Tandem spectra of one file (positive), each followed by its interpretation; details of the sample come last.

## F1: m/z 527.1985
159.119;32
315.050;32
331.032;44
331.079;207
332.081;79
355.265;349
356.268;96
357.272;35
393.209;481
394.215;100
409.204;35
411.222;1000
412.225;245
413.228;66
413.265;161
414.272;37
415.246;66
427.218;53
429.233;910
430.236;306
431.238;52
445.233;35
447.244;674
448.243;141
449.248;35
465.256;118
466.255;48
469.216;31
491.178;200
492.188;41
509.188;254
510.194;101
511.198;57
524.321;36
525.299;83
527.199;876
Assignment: Mass differences fit H2O to 509.188, 2 H2O to 491.178. Candidate ion formulas, none certain: C25H37O8P2+, score 0.76. If right, neutral C25H36O8P2, [M+H]+. Under C25H37O8P2+: fragments: 509.188 C25H35O7P2+, 491.178 C25H33O6P2+, 355.265 C24H35O2+, 331.079 C17H16O5P+. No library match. RT = 5.1 min

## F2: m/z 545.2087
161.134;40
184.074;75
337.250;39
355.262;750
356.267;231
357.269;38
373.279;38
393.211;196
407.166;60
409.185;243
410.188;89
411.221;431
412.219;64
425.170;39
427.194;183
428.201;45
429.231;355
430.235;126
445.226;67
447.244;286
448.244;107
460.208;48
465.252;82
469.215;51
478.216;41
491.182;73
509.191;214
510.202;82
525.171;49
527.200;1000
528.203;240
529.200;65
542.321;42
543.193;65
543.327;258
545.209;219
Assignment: Mass differences fit H2O to 527.200, 2 H2O to 509.191. Candidate ion formulas, none certain: C25H39O9P2+, score 0.26; C26H33N4O7S+, score 0.09. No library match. RT = 5.0 min

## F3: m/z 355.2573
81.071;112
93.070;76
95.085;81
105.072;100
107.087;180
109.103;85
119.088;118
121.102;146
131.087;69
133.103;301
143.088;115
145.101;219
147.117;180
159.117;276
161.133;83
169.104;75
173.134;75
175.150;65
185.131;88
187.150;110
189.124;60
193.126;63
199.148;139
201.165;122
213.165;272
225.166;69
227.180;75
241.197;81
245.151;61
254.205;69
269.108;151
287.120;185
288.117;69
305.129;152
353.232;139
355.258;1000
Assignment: Fragments with one fitting formula: 131.087 C10H11+, 109.103 C8H13+, 107.087 C8H11+, 81.071 C6H9+. No confident formula. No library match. RT = 5.1 min

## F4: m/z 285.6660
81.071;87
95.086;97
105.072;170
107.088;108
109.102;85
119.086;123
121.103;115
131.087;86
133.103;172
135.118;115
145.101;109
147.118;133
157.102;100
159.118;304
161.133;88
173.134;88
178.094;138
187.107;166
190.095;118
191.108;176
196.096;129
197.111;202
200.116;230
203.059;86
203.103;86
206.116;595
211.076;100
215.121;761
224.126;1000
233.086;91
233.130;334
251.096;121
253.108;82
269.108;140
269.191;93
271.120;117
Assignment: Fragments with one fitting formula: 81.071 C6H9+. No confident formula. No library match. RT = 5.2 min

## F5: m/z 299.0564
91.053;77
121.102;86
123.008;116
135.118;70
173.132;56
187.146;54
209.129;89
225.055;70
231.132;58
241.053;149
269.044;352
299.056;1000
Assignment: Ion formula probably C16H11O6+. Confidence 0.66. RT = 5.5 min.
Candidates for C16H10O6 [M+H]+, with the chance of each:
O=c1oc2cc(O)c(O)cc2cc1-c1ccc2cc1OCO2: 0.16
5-hydroxypseudobaptigenin, O=c1c(-c2ccc3c(c2)OCO3)coc2cc(O)cc(O)c12: 0.07
O=c1c(-c2cc3c(cc2O)OCO3)coc2cc(O)ccc12: 0.07
7,2'-Dihydroxy-4',5'-methylenedioxy-3-phenylcoumarin, O=c1oc2cc(O)ccc2cc1-c1cc2c(cc1O)OCO2: 0.06
none of these: 0.64
Peak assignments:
m/z 299.056 precursor
m/z 269.044 C15H9O5+ (CH2O lost)
m/z 241.053 C14H9O4+ (C2H2O2 lost)
m/z 225.055 C14H9O3+ (C2H2O3 lost)

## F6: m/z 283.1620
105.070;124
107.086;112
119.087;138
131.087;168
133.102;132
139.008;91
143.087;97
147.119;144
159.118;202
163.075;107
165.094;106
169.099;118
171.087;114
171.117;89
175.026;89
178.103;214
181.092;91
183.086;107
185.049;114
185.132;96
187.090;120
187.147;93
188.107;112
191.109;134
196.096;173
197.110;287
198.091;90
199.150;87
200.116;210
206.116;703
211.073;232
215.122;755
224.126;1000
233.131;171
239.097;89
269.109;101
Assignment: Fragments with one fitting formula: 131.087 C10H11+. No confident formula. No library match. RT = 5.3 min

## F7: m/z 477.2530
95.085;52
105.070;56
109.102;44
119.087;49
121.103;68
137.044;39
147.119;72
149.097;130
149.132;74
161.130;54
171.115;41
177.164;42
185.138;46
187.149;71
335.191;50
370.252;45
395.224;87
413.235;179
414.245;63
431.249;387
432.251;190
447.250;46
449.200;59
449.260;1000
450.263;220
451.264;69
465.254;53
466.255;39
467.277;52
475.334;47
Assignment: Mass differences fit CO to 449.260, CH2O2 to 431.249, CH2O2 + H2O to 413.235. Fragments with one fitting formula: 147.119 C11H15+, 121.103 C9H13+. Candidate ion formulas, none certain: C26H37O8+, score 0.32; C32H33N2O2+, score 0.13. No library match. RT = 5.8 min

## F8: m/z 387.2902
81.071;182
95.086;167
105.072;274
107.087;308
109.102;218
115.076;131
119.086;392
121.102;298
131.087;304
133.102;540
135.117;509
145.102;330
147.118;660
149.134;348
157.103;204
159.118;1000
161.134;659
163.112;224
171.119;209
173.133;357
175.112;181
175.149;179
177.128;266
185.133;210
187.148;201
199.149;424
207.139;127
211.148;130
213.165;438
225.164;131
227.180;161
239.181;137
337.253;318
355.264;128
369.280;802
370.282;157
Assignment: [M+H-2H2O]+ of C25H42O5; probably COC(=O)CCC(C)C1CCC2C3C(O)C(O)C4CC(O)CCC4(C)C3CCC12C or a near isomer. Confidence 0.83. RT = 5.9 min.
Candidates, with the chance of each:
COC(=O)CCC(C)C1CCC2C3C(O)C(O)C4CC(O)CCC4(C)C3CCC12C as [M+H-2H2O]+: 0.23
COC(=O)CCC(C)C1CCC2C3C(O)CC4(O)CC(O)CCC4(C)C3CCC12C as [M+H-2H2O]+: 0.08
COC(=O)CCC(C)C1CCC2C3CC(=O)C4CC(O)CCC4(C)C3CCC12C as [M+H-H2O]+: 0.04
none of these: 0.65
Peak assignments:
m/z 369.280 C25H37O2+ (H2O lost)
m/z 355.264 C24H35O2+ (CH4O lost)
m/z 337.253 C24H33O+ (CH6O2 lost)
m/z 239.181 C18H23+ (C7H16O3 lost)
m/z 227.180 C17H23+ (C8H16O3 lost)
m/z 225.164 C17H21+ (C8H18O3 lost)
m/z 213.165 C16H21+ (C9H18O3 lost)
m/z 207.139 C13H19O2+ (C12H20O lost)
m/z 199.149 C15H19+ (C10H20O3 lost)
m/z 187.148 C14H19+
m/z 185.133 C14H17+
m/z 177.128 C12H17O+
m/z 175.149 C13H19+
m/z 175.112 C12H15O+
m/z 173.133 C13H17+
m/z 171.119 C13H15+
m/z 163.112 C11H15O+
m/z 161.134 C12H17+
m/z 159.118 C12H15+
m/z 157.103 C12H13+
m/z 149.134 C11H17+
m/z 147.118 C11H15+
m/z 145.102 C11H13+
m/z 135.117 C10H15+
m/z 133.102 C10H13+
m/z 131.087 C10H11+
m/z 121.102 C9H13+
m/z 119.086 C9H11+
m/z 115.076 C6H11O2+
m/z 109.102 C8H13+
m/z 107.087 C8H11+
m/z 105.072 C8H9+
m/z 95.086 C7H11+
m/z 81.071 C6H9+

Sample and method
Sample origin: Mus musculus
MS platform: maXis
Preparation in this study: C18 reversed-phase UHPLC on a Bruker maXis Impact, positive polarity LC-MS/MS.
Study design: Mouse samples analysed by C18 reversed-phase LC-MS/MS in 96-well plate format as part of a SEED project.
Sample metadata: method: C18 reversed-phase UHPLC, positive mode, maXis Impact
Dataset: SEED - select analysis files
Tags: SEED
